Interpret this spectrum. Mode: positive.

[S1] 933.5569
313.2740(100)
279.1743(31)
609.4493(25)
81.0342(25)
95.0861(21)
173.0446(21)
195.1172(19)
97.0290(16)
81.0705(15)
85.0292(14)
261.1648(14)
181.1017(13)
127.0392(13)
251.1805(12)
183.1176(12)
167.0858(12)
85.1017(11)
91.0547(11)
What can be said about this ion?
By mass alone: 127.0392 C6H7O3+, 97.0290 C5H5O2+, 95.0861 C7H11+, 91.0547 C7H7+, 85.1017 C6H13+, 85.0292 C4H5O2+, 81.0705 C6H9+, 81.0342 C5H5O+. Elutes at 6.8 min.

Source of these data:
Species: Stachytarpheta cayennensis
Acquired on: Q Exactive
Latitude and longitude as deposited: 21.64 N, 158.07 W
Material: plant
Extract: methanol-water (4:1)
Method: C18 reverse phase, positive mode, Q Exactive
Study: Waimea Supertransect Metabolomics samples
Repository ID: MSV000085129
